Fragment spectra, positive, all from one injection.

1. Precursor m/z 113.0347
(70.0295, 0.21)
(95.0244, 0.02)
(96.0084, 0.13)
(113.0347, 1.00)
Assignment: Likely Uracil, O=c1cc[nH]c(=O)[nH]1 (C4H4N2O2, [M+H]+). Class: Diazines. Confidence 0.80. Elutes at 130 s.
Fragment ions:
  70.0295 = C3H4NO+ (HNCO lost)
  95.0244 = C4H3N2O+ (H2O lost)
  96.0084 = C4H2NO2+ (NH3 lost)
  113.0347 = precursor
Ranked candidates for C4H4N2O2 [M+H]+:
  Uracil, O=c1cc[nH]c(=O)[nH]1 0.80
  something else 0.20

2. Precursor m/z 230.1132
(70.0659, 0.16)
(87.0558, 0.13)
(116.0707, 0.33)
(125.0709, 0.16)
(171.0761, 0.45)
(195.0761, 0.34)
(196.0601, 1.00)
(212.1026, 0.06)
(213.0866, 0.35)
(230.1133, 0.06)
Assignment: Ion formula C9H16N3O4+; adduct and structure open. Class: Carboxylic acids and derivatives. Confidence 1.00. Elutes at 120 s.
Fragment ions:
  70.0659 = C4H8N+
  87.0558 = C3H7N2O+
  116.0707 = C5H10NO2+
  125.0709 = C6H9N2O+
  171.0761 = C7H11N2O3+ (C2H5NO lost)
  195.0761 = C9H11N2O3+ (H2O + NH3 lost)
  212.1026 = C9H14N3O3+ (H2O lost)
  213.0866 = C9H13N2O4+ (NH3 lost)
  230.1133 = precursor

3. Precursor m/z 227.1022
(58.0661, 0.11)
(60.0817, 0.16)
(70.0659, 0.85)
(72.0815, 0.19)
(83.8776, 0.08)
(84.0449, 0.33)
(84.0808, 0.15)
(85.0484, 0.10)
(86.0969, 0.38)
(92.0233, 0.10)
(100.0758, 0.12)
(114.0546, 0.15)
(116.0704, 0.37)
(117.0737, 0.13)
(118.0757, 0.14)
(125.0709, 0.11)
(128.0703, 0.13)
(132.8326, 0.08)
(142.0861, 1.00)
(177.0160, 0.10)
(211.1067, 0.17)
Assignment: Likely formula C10H14N2O4 ([M+H]+, ion C10H15N2O4+). Class: Carboxylic acids and derivatives. Confidence 0.75. Elutes at 134 s.
Fragment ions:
  58.0661 = C3H8N+
  60.0817 = C3H10N+
  70.0659 = C4H8N+
  72.0815 = C4H10N+
  84.0449 = C4H6NO+
  84.0808 = C5H10N+
  86.0969 = C5H12N+
  100.0758 = C5H10NO+
  114.0546 = C5H8NO2+
  116.0704 = C5H10NO2+
  125.0709 = C6H9N2O+
  128.0703 = C6H10NO2+ (C4H5NO2 lost)
  142.0861 = C7H12NO2+ (C3H3NO2 lost)

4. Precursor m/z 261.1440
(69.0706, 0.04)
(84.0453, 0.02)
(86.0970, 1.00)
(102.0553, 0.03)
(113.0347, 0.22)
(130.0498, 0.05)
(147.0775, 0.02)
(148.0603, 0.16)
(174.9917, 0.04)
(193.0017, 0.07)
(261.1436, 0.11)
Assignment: [M+H]+ of C11H20N2O5; probably Leu-Glu, CC(C)CC(N)C(=O)NC(CCC(=O)O)C(=O)O or a near isomer. Class: Carboxylic acids and derivatives. Confidence 0.86. Elutes at 141 s.
Fragment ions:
  69.0706 = C5H9+
  86.0970 = C5H12N+
  113.0347 = C4H5N2O2+
  130.0498 = C5H8NO3+
  148.0603 = C5H10NO4+
  261.1436 = precursor
Ranked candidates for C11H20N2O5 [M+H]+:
  Leu-Glu, CC(C)CC(N)C(=O)NC(CCC(=O)O)C(=O)O 0.86
  something else 0.14

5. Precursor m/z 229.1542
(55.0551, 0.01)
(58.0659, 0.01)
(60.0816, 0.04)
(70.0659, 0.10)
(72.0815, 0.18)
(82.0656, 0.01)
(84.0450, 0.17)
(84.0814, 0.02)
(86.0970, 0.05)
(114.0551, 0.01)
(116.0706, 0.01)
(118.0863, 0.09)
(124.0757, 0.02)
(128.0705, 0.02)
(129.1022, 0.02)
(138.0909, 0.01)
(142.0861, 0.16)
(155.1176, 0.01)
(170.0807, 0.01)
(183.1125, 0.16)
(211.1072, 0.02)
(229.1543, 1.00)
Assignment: Likely Tmap, CC(C(=O)N1CCCC1C(=O)[O-])[N+](C)(C)C (C11H21N2O3, [M]+). Class: Carboxylic acids and derivatives. Confidence 0.71. Elutes at 136 s.
Fragment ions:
  55.0551 = C4H7+
  58.0659 = C3H8N+
  60.0816 = C3H10N+ protonated trimethylamine
  70.0659 = C4H8N+ pyrrolinium (proline/pyrrolidine immonium)
  72.0815 = C4H10N+
  82.0656 = C5H8N+
  84.0450 = C4H6NO+
  84.0814 = C5H10N+
  86.0970 = C5H12N+
  114.0551 = C5H8NO2+
  116.0706 = C5H10NO2+
  118.0863 = C5H12NO2+
  124.0757 = C7H10NO+
  128.0705 = C6H10NO2+
  129.1022 = C6H13N2O+
  138.0909 = C8H12NO+ (C3H9NO2 lost)
  142.0861 = C7H12NO2+ (C4H9NO lost)
  170.0807 = C8H12NO3+ (C3H9N lost)
  183.1125 = C9H15N2O2+ (C2H6O lost)
  229.1543 = precursor
Ranked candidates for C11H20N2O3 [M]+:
  Tmap, CC(C(=O)N1CCCC1C(=O)[O-])[N+](C)(C)C 0.71
  something else 0.29

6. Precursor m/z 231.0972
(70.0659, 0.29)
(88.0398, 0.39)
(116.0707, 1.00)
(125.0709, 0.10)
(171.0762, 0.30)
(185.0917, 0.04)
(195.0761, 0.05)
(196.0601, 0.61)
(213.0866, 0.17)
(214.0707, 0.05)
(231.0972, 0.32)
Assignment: [M+H]+ of C9H14N2O5; probably Aspartyl-proline, NC(CC(=O)O)C(=O)N1CCCC1C(=O)O or a near isomer. Class: Carboxylic acids and derivatives. Confidence 0.71. Elutes at 126 s.
Fragment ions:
  70.0659 = C4H8N+
  88.0398 = C3H6NO2+
  116.0707 = C5H10NO2+
  125.0709 = C6H9N2O+
  171.0762 = C7H11N2O3+ (C2H4O2 lost)
  185.0917 = C8H13N2O3+ (CH2O2 lost)
  195.0761 = C9H11N2O3+ (2 H2O lost)
  196.0601 = C9H10NO4+ (H2O + NH3 lost)
  213.0866 = C9H13N2O4+ (H2O lost)
  214.0707 = C9H12NO5+ (NH3 lost)
  231.0972 = precursor
Ranked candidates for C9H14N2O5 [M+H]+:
  Aspartyl-proline, NC(CC(=O)O)C(=O)N1CCCC1C(=O)O 0.71
  something else 0.29

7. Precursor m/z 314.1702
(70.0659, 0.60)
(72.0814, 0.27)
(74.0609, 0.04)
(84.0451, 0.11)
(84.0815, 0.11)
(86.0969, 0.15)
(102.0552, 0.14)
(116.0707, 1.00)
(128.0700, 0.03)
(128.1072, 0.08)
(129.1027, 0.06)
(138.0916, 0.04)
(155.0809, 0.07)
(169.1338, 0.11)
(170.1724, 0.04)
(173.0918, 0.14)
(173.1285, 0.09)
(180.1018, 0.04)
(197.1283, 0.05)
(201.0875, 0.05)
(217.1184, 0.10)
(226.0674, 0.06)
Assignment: Likely formula C14H23N3O5 ([M+H]+, ion C14H24N3O5+). Confidence 0.84. Elutes at 138 s.
Fragment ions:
  70.0659 = C4H8N+
  72.0814 = C4H10N+
  74.0609 = C3H8NO+
  84.0451 = C4H6NO+
  84.0815 = C5H10N+
  86.0969 = C5H12N+
  102.0552 = C4H8NO2+
  116.0707 = C5H10NO2+
  128.1072 = C7H14NO+
  129.1027 = C6H13N2O+
  155.0809 = C7H11N2O2+
  169.1338 = C9H17N2O+
  173.0918 = C7H13N2O3+
  173.1285 = C8H17N2O2+
  197.1283 = C10H17N2O2+
  201.0875 = C8H13N2O4+
  217.1184 = C9H17N2O4+ (C5H7NO lost)

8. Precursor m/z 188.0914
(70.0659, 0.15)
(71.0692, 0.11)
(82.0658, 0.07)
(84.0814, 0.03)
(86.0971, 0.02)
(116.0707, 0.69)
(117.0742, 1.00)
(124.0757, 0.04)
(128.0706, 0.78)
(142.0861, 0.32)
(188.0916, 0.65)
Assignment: Likely formula C8H13NO4 ([M+H]+, ion C8H14NO4+). Class: Carboxylic acids and derivatives. Confidence 0.95. Elutes at 129 s.
Fragment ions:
  70.0659 = C4H8N+
  82.0658 = C5H8N+
  116.0707 = C5H10NO2+ (C3H4O2 lost)
  124.0757 = C7H10NO+ (CH2O2 + H2O lost)
  128.0706 = C6H10NO2+ (C2H4O2 lost)
  142.0861 = C7H12NO2+ (CH2O2 lost)
  188.0916 = precursor
Ranked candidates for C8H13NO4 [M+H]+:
  1-(2-carboxyethyl)pyrrolidine-2-carboxylic acid, O=C(O)CCN1CCCC1C(=O)O 0.45
  6-(carboxymethyl)piperidine-2-carboxylic acid, O=C(O)CC1CCCC(C(=O)O)N1 0.03
  something else 0.52

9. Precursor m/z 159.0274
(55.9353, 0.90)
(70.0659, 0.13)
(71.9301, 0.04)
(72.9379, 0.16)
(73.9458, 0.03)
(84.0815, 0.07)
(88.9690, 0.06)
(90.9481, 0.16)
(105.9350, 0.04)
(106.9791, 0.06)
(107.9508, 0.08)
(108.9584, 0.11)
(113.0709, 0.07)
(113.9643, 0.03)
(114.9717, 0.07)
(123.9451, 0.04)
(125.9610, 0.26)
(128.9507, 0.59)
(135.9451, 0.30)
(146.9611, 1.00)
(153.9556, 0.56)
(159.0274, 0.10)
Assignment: Likely inorganic or metal-containing ion. Confidence 0.80. Elutes at 135 s.

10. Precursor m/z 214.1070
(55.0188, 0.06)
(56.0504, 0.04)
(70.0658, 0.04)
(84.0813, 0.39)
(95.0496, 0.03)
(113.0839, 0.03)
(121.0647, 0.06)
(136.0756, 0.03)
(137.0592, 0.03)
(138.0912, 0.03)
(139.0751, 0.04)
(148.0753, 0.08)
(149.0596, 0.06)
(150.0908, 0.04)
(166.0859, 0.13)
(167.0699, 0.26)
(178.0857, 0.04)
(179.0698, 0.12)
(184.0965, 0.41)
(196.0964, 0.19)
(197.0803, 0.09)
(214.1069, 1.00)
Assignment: Likely formula C10H15NO4 ([M+H]+, ion C10H16NO4+). Confidence 0.75. Elutes at 131 s.
Fragment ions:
  55.0188 = C3H3O+
  56.0504 = C3H6N+
  70.0658 = C4H8N+
  84.0813 = C5H10N+
  95.0496 = C6H7O+
  121.0647 = C8H9O+ (C2H7NO3 lost)
  136.0756 = C8H10NO+ (C2H6O3 lost)
  137.0592 = C8H9O2+ (C2H7NO2 lost)
  138.0912 = C8H12NO+ (C2H4O3 lost)
  139.0751 = C8H11O2+ (C2H5NO2 lost)
  148.0753 = C9H10NO+ (CH6O3 lost)
  149.0596 = C9H9O2+ (CH7NO2 lost)
  150.0908 = C9H12NO+ (CH2O2 + H2O lost)
  166.0859 = C9H12NO2+ (CH4O2 lost)
  167.0699 = C9H11O3+ (CH5NO lost)
  178.0857 = C10H12NO2+ (2 H2O lost)
  179.0698 = C10H11O3+ (H2O + NH3 lost)
  184.0965 = C9H14NO3+ (CH2O lost)
  196.0964 = C10H14NO3+ (H2O lost)
  197.0803 = C10H13O4+ (NH3 lost)
  214.1069 = precursor

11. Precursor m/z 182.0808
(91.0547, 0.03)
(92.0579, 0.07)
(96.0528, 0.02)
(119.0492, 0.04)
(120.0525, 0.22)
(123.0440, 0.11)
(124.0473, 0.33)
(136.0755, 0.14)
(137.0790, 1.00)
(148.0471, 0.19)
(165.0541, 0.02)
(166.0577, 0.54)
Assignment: Ion formula C9H12NO3+; adduct and structure open. Much of the strong signal is not assigned to this ion. Elutes at 136 s.

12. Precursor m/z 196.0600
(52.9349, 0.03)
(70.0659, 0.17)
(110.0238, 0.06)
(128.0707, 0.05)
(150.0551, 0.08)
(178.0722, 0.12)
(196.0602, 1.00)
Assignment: Ion formula C9H10NO4+; adduct and structure open. May be an in-source fragment. Elutes at 122 s.

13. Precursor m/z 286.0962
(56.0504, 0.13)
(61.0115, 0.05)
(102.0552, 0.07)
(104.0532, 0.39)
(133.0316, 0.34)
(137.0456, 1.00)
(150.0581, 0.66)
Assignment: Best ion formula, uncertain: C10H14N5O5+. What was isolated is the M+2 isotope of that ion. Elutes at 136 s.

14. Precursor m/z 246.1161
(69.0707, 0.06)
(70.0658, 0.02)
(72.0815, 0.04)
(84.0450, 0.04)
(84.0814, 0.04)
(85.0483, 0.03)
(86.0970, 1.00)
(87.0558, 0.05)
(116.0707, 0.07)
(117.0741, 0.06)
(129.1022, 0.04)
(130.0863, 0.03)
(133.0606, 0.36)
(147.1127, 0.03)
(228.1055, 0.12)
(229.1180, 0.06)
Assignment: Tentatively Glu-Pro, NC(CCC(=O)O)C(=O)N1CCCC1C(=O)O or a related isomer (C10H16N2O5, [M+H]+). Class: Carboxylic acids and derivatives. What was isolated is the M+1 isotope of that ion. Confidence 0.62. Elutes at 132 s.

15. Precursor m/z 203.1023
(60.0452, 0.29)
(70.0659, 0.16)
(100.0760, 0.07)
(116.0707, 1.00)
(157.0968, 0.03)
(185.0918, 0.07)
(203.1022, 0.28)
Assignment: [M+H]+ of C8H14N2O4; probably Ser-Pro, NC(CO)C(=O)N1CCCC1C(=O)O or a near isomer. Class: Carboxylic acids and derivatives. Confidence 0.71. Elutes at 120 s.
Fragment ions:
  60.0452 = C2H6NO+
  70.0659 = C4H8N+
  100.0760 = C5H10NO+
  116.0707 = C5H10NO2+ (C3H5NO2 lost)
  185.0918 = C8H13N2O3+ (H2O lost)
  203.1022 = precursor
Ranked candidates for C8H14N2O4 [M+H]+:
  Ser-Pro, NC(CO)C(=O)N1CCCC1C(=O)O 0.71
  something else 0.29

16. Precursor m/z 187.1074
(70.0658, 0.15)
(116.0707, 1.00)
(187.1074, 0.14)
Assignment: [M+H]+ of C8H14N2O3; probably Alanyl-proline, CC(N)C(=O)N1CCCC1C(=O)O or a near isomer. Class: Carboxylic acids and derivatives. Confidence 0.74. Elutes at 128 s.
Fragment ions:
  70.0658 = C4H8N+
  116.0707 = C5H10NO2+ (C3H5NO lost)
  187.1074 = precursor
Ranked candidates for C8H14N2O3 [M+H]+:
  Alanyl-proline, CC(N)C(=O)N1CCCC1C(=O)O 0.74
  something else 0.26

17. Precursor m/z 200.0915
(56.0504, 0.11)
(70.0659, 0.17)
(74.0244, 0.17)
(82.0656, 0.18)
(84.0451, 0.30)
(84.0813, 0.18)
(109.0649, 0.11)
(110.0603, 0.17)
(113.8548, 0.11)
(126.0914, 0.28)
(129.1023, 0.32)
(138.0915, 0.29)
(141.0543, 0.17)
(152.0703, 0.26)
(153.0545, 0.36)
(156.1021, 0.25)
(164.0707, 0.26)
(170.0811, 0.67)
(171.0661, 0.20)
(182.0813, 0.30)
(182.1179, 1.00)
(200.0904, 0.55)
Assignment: Best ion formula, uncertain: C9H14NO4+. Confidence 0.82. Elutes at 116 s.
Fragment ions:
  56.0504 = C3H6N+
  70.0659 = C4H8N+
  74.0244 = C2H4NO2+
  82.0656 = C5H8N+
  84.0451 = C4H6NO+
  84.0813 = C5H10N+
  109.0649 = C7H9O+ (C2H5NO3 lost)
  110.0603 = C6H8NO+ (C3H6O3 lost)
  126.0914 = C7H12NO+ (C2H2O3 lost)
  138.0915 = C8H12NO+ (CH2O3 lost)
  141.0543 = C7H9O3+ (C2H5NO lost)
  152.0703 = C8H10NO2+ (CH4O2 lost)
  153.0545 = C8H9O3+ (CH5NO lost)
  156.1021 = C8H14NO2+ (CO2 lost)
  164.0707 = C9H10NO2+ (2 H2O lost)
  170.0811 = C8H12NO3+ (CH2O lost)
  171.0661 = C8H11O4+ (CH3N lost)
  182.0813 = C9H12NO3+ (H2O lost)
  200.0904 = precursor

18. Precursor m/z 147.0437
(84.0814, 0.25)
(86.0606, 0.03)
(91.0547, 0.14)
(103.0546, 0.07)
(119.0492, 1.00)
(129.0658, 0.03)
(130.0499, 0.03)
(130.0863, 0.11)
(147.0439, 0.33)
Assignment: Mass differences fit CO to 119.0492. Fragments with one fitting formula: 103.0546 C8H7+, 91.0547 C7H7+, 84.0814 C5H10N+. Commonly read as 84.0814 (lysine or pipecolate immonium), though other structures fit. Elutes at 140 s.

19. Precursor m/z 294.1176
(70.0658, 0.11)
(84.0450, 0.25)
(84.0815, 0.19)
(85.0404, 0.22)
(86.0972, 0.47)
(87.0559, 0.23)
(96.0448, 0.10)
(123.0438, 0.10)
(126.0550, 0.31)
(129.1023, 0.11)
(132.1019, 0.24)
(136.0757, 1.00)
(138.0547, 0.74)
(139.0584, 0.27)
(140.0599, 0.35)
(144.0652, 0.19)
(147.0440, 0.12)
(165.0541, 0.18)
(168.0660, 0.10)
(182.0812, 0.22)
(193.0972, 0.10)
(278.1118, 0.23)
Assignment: [M+H]+ of C11H19NO8; probably N-Acetylmuramic Acid, CC(=O)NC1C(O)OC(CO)C(O)C1OC(C)C(=O)O or a near isomer. Class: Organooxygen compounds. A better scan would help confirm this. Confidence 0.83. Elutes at 138 s.
Fragment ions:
  70.0658 = C4H8N+
  84.0450 = C4H6NO+
  84.0815 = C5H10N+
  86.0972 = C5H12N+
  96.0448 = C5H6NO+
  123.0438 = C7H7O2+
  126.0550 = C6H8NO2+
  132.1019 = C6H14NO2+
  136.0757 = C8H10NO+
  138.0547 = C7H8NO2+
  144.0652 = C6H10NO3+
  147.0440 = C9H7O2+
  165.0541 = C9H9O3+
  168.0660 = C8H10NO3+
  182.0812 = C9H12NO3+
Ranked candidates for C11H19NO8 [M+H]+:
  N-Acetylmuramic Acid, CC(=O)NC1C(O)OC(CO)C(O)C1OC(C)C(=O)O 0.57
  something else 0.43

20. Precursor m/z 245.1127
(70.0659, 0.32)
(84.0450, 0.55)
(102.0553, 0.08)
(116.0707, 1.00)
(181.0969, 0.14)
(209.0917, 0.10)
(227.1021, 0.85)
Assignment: Tentatively Glu-Pro, NC(CCC(=O)O)C(=O)N1CCCC1C(=O)O or a related isomer (C10H16N2O5, [M+H]+). Class: Carboxylic acids and derivatives. Confidence 0.69. Elutes at 134 s.
Fragment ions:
  70.0659 = C4H8N+
  84.0450 = C4H6NO+
  102.0553 = C4H8NO2+
  116.0707 = C5H10NO2+
  181.0969 = C9H13N2O2+ (CH2O2 + H2O lost)
  209.0917 = C10H13N2O3+ (2 H2O lost)
Ranked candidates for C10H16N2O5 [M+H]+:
  Glu-Pro, NC(CCC(=O)O)C(=O)N1CCCC1C(=O)O 0.69
  something else 0.31

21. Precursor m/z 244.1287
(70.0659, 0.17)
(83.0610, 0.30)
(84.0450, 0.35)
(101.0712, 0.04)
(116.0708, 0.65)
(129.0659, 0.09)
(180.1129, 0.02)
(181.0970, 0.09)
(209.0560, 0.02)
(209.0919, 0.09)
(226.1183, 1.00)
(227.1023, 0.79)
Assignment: Tentatively glutaminylproline, NC(=O)CCC(N)C(=O)N1CCCC1C(=O)O or a related isomer (C10H17N3O4, [M+H]+). Class: Carboxylic acids and derivatives. Confidence 0.61. Elutes at 122 s.
Fragment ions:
  70.0659 = C4H8N+
  83.0610 = C4H7N2+
  84.0450 = C4H6NO+
  116.0708 = C5H10NO2+
  129.0659 = C5H9N2O2+
  181.0970 = C9H13N2O2+ (CH5NO2 lost)
  209.0919 = C10H13N2O3+ (H2O + NH3 lost)
  226.1183 = C10H16N3O3+ (H2O lost)
  227.1023 = C10H15N2O4+ (NH3 lost)
Ranked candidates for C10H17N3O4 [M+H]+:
  glutaminylproline, NC(=O)CCC(N)C(=O)N1CCCC1C(=O)O 0.61
  something else 0.39

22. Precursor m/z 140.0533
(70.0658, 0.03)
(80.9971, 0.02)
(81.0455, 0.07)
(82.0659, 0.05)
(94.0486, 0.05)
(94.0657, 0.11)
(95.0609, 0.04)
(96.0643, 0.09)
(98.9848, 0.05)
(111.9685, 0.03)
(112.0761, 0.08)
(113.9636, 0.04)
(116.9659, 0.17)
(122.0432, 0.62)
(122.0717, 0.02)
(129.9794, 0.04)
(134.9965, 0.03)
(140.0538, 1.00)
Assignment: Ion formula C6H7N2O2+; adduct and structure open. What was isolated is the M+1 isotope of that ion. Elutes at 118 s.

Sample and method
Instrument: Q Exactive
Material: sewage sludge
Method: iterative inclusion list acquisition
Data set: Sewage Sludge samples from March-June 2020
